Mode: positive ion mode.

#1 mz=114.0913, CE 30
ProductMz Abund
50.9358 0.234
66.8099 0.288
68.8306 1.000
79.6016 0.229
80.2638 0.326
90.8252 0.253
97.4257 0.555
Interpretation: Tentative composition C6H12NO+. This scan alone may not settle the call. Some main peaks are unassigned, so the spectrum may be mixed. Observed at 4.4 min.

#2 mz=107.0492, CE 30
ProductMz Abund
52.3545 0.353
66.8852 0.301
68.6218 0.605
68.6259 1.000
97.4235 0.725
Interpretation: The ion is C7H7O+. May be an in-source fragment. Some main peaks are unassigned, so the spectrum may be mixed. Observed at 4.5 min.

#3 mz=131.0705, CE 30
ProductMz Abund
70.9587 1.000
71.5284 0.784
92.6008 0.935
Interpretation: Tentative composition C6H11O3+. This scan alone may not settle the call. Some main peaks are unassigned, so the spectrum may be mixed. Observed at 3.7 min.

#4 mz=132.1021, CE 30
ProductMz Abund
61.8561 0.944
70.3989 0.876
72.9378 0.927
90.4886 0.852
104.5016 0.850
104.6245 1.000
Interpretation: Tentative composition C6H14NO2+. This scan alone may not settle the call. Some main peaks are unassigned, so the spectrum may be mixed. Observed at 4.2 min.

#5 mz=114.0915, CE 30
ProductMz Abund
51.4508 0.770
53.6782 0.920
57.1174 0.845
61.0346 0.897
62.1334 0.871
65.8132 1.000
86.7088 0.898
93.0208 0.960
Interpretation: Tentative composition C6H12NO+. This scan alone may not settle the call. Some main peaks are unassigned, so the spectrum may be mixed. Observed at 4.2 min.

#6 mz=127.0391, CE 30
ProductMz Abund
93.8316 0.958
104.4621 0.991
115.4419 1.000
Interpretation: Tentative composition C6H7O3+. This ion alone may not settle the call. Some main peaks are unassigned, so the spectrum may be mixed. The spectrum may be mixed. Observed at 4.4 min.

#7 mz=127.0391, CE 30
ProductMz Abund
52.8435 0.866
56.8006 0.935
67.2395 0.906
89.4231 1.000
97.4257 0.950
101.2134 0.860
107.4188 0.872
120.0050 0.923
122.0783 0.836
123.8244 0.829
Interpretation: Tentative composition C6H7O3+. This ion alone may not settle the call. Some main peaks are unassigned, so the spectrum may be mixed. Observed at 4.1 min.

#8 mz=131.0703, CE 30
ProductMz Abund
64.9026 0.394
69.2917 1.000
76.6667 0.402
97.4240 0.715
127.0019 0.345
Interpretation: Tentative composition C6H11O3+. This scan alone may not settle the call. Some main peaks are unassigned, so the spectrum may be mixed. Observed at 4.8 min.

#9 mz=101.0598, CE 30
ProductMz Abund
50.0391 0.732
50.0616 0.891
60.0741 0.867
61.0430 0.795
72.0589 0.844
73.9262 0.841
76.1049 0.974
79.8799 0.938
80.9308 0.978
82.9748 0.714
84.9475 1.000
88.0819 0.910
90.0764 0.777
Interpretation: Tentative composition C5H9O2+. This scan alone may not settle the call. Some main peaks are unassigned, so the spectrum may be mixed. Observed at 4.3 min.

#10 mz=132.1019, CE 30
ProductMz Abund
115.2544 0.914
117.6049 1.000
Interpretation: The ion is C6H14NO2+. This scan alone may not settle the call. Some main peaks are unassigned, so the spectrum may be mixed. Observed at 4.5 min.

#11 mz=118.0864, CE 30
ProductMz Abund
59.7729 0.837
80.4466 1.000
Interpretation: Tentative composition C5H12NO2+. This scan alone may not settle the call. Some main peaks are unassigned, so the spectrum may be mixed. Observed at 3.7 min.

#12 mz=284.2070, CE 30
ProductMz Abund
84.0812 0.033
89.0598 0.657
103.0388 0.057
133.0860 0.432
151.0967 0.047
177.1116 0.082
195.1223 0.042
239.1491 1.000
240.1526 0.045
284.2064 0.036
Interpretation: [M+NH4]+ of C12H26O6; best candidate, uncertain: 3,6,9,12,15-Pentaoxaheptadecan-1-ol, CCOCCOCCOCCOCCOCCO. Class: Organooxygen compounds. Observed at 4.3 min.
Assigned peaks: 89.0598: C4H9O2+ | 103.0388: C4H7O3+ | 133.0860: C6H13O3+ | 151.0967: C6H15O4+ | 195.1223: C8H19O5+ (C4H11NO lost) | 239.1491: C10H23O6+ (C2H7N lost) | 284.2064: C12H30NO6+ precursor
Chance of each structure for C12H26O6 [M+NH4]+: 3,6,9,12,15-Pentaoxaheptadecan-1-ol, CCOCCOCCOCCOCCOCCO, p=0.54 | not listed, p=0.46

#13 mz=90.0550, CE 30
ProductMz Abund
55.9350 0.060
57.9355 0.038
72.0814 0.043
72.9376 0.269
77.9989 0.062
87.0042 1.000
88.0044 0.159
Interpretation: The ion is C3H8NO2+. Some main peaks are unassigned, so the spectrum may be mixed. Observed at 4.5 min.

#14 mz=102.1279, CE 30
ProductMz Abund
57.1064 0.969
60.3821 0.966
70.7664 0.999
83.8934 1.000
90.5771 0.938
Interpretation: Tentative composition C6H16N+. This scan alone may not settle the call. Some main peaks are unassigned, so the spectrum may be mixed. The spectrum may be mixed. Observed at 3.7 min.

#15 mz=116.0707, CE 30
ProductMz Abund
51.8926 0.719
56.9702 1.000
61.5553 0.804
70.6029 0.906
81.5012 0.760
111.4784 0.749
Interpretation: Tentative composition C5H10NO2+. This scan alone may not settle the call. Some main peaks are unassigned, so the spectrum may be mixed. The spectrum may be mixed. Observed at 3.7 min.

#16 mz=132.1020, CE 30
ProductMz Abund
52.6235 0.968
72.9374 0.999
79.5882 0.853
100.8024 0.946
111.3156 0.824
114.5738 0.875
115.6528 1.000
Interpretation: The ion is C6H14NO2+. This scan alone may not settle the call. Some main peaks are unassigned, so the spectrum may be mixed. Observed at 3.7 min.

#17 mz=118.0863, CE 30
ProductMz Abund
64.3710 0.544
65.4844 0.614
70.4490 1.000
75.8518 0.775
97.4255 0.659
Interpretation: Tentative composition C5H12NO2+. This scan alone may not settle the call. Some main peaks are unassigned, so the spectrum may be mixed. Observed at 4.5 min.

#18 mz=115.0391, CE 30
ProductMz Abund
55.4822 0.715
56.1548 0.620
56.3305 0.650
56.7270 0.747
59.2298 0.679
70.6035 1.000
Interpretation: Tentative composition C5H7O3+. May be an in-source fragment. Some main peaks are unassigned, so the spectrum may be mixed. The spectrum may be mixed. Observed at 3.7 min.

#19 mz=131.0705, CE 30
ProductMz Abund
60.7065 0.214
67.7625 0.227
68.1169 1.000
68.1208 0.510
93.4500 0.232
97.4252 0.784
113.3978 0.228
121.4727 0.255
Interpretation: Tentative composition C6H11O3+. This scan alone may not settle the call. Some main peaks are unassigned, so the spectrum may be mixed. Observed at 4.3 min.

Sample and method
Mass spectrometer: Thermo Scientific Q Exactive Plus
